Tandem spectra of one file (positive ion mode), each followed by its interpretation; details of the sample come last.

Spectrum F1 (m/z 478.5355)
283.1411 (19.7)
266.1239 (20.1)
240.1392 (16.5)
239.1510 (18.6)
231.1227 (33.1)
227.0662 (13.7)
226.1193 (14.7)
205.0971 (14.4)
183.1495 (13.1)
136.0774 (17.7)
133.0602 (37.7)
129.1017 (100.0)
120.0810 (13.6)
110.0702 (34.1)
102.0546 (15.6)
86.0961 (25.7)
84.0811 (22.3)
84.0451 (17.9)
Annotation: Low-mass fragments fit 120.0810 C8H10N+, 102.0546 C4H8NO2+, 86.0961 C5H12N+, 84.0811 C5H10N+, 84.0451 C4H6NO+. Possible markers: 86.0961 (leucine or isoleucine immonium), 84.0811 (lysine or pipecolate immonium), 84.0451 (glutamate or glutamine fragment). No formula scored well. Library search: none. Retention time: 3.3 min.

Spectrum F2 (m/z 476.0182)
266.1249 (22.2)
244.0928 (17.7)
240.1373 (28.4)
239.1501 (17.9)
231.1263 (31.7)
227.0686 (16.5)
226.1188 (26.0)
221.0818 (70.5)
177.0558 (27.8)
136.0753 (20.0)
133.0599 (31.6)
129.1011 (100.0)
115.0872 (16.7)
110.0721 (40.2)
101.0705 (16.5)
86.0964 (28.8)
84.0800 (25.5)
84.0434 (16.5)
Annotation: Low-mass fragments fit 115.0872 C5H11N2O+, 101.0705 C4H9N2O+, 86.0964 C5H12N+, 84.0800 C5H10N+. Possible markers: 86.0964 (leucine or isoleucine immonium), 84.0800 (lysine or pipecolate immonium). No formula scored well. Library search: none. Retention time: 3.4 min.

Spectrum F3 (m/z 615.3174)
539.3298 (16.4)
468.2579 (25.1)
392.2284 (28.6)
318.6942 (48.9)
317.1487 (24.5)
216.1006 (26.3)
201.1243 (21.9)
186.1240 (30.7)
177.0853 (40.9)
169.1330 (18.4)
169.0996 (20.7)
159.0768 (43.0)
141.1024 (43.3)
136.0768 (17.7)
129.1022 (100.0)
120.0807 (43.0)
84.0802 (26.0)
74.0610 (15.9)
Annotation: Low-mass fragments fit 120.0807 C8H10N+, 84.0802 C5H10N+, 74.0610 C3H8NO+. Possible markers: 120.0807 (phenylalanine immonium), 84.0802 (lysine or pipecolate immonium). No formula scored well. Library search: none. Retention time: 3.4 min.

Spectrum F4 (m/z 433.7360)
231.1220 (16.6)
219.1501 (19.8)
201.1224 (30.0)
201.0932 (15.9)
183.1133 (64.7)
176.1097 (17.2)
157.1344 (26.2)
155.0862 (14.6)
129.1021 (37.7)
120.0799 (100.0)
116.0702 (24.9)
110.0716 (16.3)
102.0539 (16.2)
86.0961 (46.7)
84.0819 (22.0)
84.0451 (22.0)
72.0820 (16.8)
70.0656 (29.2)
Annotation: Low-mass fragments fit 157.1344 C8H17N2O+, 116.0702 C5H10NO2+, 102.0539 C4H8NO2+, 86.0961 C5H12N+, 84.0819 C5H10N+, 84.0451 C4H6NO+, 72.0820 C4H10N+, 70.0656 C4H8N+. Possible markers: 86.0961 (leucine or isoleucine immonium), 84.0819 (lysine or pipecolate immonium), 84.0451 (glutamate or glutamine fragment). No formula scored well. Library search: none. Retention time: 3.4 min.

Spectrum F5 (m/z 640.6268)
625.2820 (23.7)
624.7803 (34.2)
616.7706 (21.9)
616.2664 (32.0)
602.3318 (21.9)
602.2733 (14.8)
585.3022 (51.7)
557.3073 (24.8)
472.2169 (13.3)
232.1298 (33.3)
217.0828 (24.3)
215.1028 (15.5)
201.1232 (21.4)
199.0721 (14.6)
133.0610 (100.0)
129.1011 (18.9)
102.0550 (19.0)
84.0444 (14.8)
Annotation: Low-mass fragments fit 102.0550 C4H8NO2+, 84.0444 C4H6NO+. No formula scored well. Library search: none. Retention time: 3.5 min.

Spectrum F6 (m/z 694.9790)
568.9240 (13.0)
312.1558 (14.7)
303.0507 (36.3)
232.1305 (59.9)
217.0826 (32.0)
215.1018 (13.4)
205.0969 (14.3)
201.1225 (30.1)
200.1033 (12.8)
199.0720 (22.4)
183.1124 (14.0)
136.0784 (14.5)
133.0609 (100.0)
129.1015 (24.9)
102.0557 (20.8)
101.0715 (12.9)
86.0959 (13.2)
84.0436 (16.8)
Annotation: Low-mass fragments fit 102.0557 C4H8NO2+, 101.0715 C4H9N2O+, 86.0959 C5H12N+. No formula scored well. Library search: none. Retention time: 3.5 min.

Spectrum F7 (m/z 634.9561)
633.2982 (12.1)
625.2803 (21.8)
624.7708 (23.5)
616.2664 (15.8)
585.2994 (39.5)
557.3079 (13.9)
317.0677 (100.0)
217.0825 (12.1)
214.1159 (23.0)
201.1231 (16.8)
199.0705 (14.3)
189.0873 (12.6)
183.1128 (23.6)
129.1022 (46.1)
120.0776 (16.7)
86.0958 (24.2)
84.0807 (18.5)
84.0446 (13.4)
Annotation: Low-mass fragments fit 86.0958 C5H12N+, 84.0807 C5H10N+, 84.0446 C4H6NO+. Possible markers: 86.0958 (leucine or isoleucine immonium), 84.0807 (lysine or pipecolate immonium). No formula scored well. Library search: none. Retention time: 3.6 min.

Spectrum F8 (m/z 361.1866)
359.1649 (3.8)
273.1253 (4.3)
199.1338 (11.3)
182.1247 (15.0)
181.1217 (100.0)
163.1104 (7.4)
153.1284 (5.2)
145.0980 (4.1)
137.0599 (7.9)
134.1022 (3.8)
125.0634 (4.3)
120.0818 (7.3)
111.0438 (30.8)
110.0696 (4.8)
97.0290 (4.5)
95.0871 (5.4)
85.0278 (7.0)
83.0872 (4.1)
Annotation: Mass differences fit C6H10O5 to 199.1338, C6H12O6 to 181.1217. Tentative formulas, best first: C18H25N4O4+ (score 0.13, explains 72%). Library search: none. Retention time: 3.7 min.

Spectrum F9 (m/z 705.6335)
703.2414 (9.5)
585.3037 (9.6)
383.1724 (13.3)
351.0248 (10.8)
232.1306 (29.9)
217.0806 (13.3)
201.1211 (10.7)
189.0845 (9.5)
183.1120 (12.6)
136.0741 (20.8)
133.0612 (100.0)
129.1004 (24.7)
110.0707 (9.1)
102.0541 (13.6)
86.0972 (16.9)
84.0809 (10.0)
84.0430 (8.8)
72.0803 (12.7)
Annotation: Low-mass fragments fit 102.0541 C4H8NO2+, 86.0972 C5H12N+, 84.0809 C5H10N+, 72.0803 C4H10N+. Possible markers: 86.0972 (leucine or isoleucine immonium). No formula scored well. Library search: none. Retention time: 3.7 min.

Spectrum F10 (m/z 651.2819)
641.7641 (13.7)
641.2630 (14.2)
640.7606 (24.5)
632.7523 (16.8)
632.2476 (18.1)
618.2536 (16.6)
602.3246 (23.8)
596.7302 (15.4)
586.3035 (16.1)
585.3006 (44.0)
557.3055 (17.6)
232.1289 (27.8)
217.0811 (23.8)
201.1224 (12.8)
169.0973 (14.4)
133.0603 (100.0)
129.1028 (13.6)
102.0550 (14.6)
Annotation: Low-mass fragments fit 129.1028 C6H13N2O+, 102.0550 C4H8NO2+. No formula scored well. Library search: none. Retention time: 3.7 min.

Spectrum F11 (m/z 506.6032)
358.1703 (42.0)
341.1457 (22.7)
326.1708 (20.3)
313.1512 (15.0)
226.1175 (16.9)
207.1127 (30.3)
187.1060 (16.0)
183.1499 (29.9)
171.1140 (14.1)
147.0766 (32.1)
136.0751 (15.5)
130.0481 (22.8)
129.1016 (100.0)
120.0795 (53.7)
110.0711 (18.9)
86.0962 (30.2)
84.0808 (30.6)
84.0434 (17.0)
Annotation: Low-mass fragments fit 86.0962 C5H12N+, 84.0808 C5H10N+. Possible markers: 86.0962 (leucine or isoleucine immonium), 84.0808 (lysine or pipecolate immonium). No formula scored well. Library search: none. Retention time: 3.8 min.

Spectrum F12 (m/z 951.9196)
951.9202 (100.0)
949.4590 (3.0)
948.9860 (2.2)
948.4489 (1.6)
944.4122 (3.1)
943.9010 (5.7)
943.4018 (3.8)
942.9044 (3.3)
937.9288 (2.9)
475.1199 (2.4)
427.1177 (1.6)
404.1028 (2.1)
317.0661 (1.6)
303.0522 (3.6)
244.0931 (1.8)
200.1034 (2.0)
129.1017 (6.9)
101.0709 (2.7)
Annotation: Low-mass fragments fit 101.0709 C4H9N2O+. No formula scored well. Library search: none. Retention time: 3.8 min.

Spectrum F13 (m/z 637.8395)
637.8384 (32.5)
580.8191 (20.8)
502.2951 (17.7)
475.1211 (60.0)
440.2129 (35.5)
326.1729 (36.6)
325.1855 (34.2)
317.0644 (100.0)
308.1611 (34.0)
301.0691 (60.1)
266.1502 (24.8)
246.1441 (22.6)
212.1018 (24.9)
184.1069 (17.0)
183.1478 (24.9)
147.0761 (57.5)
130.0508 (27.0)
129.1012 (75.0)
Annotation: No formula scored well. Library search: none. Retention time: 3.9 min.

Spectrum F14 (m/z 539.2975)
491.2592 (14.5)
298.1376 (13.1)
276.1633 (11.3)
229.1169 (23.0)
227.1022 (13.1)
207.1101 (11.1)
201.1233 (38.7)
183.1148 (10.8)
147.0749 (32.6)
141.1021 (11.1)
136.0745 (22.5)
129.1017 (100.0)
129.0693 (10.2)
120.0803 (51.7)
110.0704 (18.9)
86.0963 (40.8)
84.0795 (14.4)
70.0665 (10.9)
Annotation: Low-mass fragments fit 147.0749 C5H11N2O3+, 120.0803 C8H10N+, 86.0963 C5H12N+, 84.0795 C5H10N+. Possible markers: 120.0803 (phenylalanine immonium), 86.0963 (leucine or isoleucine immonium). No formula scored well. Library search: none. Retention time: 3.9 min.

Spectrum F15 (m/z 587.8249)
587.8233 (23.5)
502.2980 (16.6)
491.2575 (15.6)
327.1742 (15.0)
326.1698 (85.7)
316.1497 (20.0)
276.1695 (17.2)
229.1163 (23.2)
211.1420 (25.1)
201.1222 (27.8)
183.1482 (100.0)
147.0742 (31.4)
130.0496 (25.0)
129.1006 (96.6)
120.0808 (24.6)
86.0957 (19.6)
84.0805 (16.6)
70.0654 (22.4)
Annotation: Low-mass fragments fit 147.0742 C5H11N2O3+, 120.0808 C8H10N+, 86.0957 C5H12N+, 84.0805 C5H10N+, 70.0654 C4H8N+. Possible markers: 120.0808 (phenylalanine immonium), 86.0957 (leucine or isoleucine immonium), 84.0805 (lysine or pipecolate immonium). No formula scored well. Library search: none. Retention time: 3.9 min.

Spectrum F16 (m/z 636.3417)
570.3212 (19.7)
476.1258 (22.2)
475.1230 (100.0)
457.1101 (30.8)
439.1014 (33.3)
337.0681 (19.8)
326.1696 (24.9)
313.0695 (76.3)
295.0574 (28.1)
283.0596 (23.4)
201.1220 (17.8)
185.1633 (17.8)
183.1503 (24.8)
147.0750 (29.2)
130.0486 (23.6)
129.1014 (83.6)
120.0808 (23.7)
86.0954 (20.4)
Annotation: Low-mass fragments fit 147.0750 C5H11N2O3+, 120.0808 C8H10N+, 86.0954 C5H12N+. Possible markers: 120.0808 (phenylalanine immonium), 86.0954 (leucine or isoleucine immonium). No formula scored well. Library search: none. Retention time: 4.0 min.

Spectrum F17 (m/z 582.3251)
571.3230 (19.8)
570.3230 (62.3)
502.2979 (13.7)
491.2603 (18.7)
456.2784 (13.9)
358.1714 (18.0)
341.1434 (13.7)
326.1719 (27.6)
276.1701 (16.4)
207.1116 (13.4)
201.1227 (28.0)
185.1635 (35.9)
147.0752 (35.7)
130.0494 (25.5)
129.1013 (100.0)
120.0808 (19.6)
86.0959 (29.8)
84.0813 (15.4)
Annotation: Mass differences fit C3H9NO2 to 491.2603. Low-mass fragments fit 130.0494 C5H8NO3+, 120.0808 C8H10N+, 86.0959 C5H12N+, 84.0813 C5H10N+. Possible markers: 120.0808 (phenylalanine immonium), 86.0959 (leucine or isoleucine immonium), 84.0813 (lysine or pipecolate immonium). No formula scored well. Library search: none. Retention time: 4.0 min.

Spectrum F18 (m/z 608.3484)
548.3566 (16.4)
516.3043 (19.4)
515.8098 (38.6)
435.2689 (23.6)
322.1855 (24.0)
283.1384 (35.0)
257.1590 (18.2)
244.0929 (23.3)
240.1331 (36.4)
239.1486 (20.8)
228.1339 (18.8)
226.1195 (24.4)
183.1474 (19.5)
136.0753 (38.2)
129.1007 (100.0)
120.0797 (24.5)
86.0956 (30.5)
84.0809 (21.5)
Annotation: Low-mass fragments fit 86.0956 C5H12N+, 84.0809 C5H10N+. Possible markers: 86.0956 (leucine or isoleucine immonium), 84.0809 (lysine or pipecolate immonium). No formula scored well. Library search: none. Retention time: 4.2 min.

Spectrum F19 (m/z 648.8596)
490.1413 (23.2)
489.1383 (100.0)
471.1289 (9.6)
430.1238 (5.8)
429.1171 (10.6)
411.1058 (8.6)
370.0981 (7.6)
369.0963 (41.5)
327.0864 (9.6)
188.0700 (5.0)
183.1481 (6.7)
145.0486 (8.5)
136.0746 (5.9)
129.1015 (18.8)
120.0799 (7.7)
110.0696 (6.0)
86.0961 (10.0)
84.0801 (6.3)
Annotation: Low-mass fragments fit 86.0961 C5H12N+, 84.0801 C5H10N+. No formula scored well. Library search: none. Retention time: 4.2 min.

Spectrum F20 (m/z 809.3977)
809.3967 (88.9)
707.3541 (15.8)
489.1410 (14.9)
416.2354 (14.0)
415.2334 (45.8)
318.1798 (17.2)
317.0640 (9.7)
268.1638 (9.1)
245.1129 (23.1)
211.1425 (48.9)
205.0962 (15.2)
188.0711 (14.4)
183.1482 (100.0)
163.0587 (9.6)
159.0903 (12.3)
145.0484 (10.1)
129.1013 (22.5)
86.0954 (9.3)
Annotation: Low-mass fragments fit 86.0954 C5H12N+. No formula scored well. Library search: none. Retention time: 4.2 min.

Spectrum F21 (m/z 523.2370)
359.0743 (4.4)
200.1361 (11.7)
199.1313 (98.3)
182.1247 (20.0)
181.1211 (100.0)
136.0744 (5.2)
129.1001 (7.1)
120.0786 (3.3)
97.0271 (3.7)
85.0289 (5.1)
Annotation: Likely formula C23H38O13 ([M+H]+, ion C23H39O13+). Retention time: 4.2 min.
Peaks:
m/z 85.0289 C4H5O2+
m/z 181.1211 C11H17O2+
m/z 199.1313 C11H19O3+

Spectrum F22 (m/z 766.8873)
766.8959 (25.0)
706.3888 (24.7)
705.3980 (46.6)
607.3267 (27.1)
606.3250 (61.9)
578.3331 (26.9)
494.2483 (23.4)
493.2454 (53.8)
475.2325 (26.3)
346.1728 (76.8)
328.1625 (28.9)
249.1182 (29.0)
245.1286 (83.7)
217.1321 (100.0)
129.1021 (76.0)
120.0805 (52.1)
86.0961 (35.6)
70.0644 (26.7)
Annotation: Low-mass fragments fit 120.0805 C8H10N+, 86.0961 C5H12N+, 70.0644 C4H8N+. Possible markers: 120.0805 (phenylalanine immonium), 86.0961 (leucine or isoleucine immonium), 70.0644 (proline immonium). No formula scored well. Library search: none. Retention time: 4.3 min.

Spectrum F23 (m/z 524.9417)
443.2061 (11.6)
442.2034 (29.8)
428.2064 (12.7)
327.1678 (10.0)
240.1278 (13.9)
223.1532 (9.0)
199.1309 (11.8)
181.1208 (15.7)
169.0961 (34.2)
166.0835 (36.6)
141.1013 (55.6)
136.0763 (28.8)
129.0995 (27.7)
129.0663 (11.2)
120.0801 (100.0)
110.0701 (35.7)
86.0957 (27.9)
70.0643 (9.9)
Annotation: Low-mass fragments fit 86.0957 C5H12N+, 70.0643 C4H8N+. Possible markers: 86.0957 (leucine or isoleucine immonium). No formula scored well. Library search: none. Retention time: 4.3 min.

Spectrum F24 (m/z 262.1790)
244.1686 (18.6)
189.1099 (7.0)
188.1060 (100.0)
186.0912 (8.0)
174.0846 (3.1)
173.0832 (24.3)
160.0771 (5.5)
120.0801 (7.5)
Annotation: [M+H]+ of C16H23NO2; best candidate, uncertain: Bufuralol, CCc1cccc2cc(C(O)CNC(C)(C)C)oc12. Likely class: Indoles and derivatives. Retention time: 4.4 min.
Peaks:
m/z 120.0801 C8H10N+
m/z 188.1060 C12H14NO+ loss of C4H10O
m/z 244.1686 C16H22NO+ loss of H2O
Structure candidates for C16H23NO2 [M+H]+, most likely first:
Bufuralol, CCc1cccc2cc(C(O)CNC(C)(C)C)oc12 (0.64)
5-(1-hydroxypentyl)-3,6,7-trimethyl-1,3-dihydroindol-2-one, CCCCC(O)c1cc2c(c(C)c1C)NC(=O)C2C (0.04)
other (0.32)

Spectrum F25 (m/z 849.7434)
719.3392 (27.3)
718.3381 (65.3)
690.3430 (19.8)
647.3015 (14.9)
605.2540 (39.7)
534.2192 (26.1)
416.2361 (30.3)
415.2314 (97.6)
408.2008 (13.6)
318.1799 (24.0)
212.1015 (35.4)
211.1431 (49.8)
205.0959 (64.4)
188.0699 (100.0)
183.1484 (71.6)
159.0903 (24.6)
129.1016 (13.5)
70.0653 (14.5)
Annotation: Low-mass fragments fit 70.0653 C4H8N+. No formula scored well. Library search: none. Retention time: 4.6 min.

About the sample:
Source given for the study: food metagenome
Instrument: maXis
Preparation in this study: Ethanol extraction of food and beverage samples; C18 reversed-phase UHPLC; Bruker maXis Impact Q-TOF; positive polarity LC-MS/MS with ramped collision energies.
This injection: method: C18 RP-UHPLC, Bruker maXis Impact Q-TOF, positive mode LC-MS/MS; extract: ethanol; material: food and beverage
Study: Global Foodomics dataset 3500
Keywords: food
Accession: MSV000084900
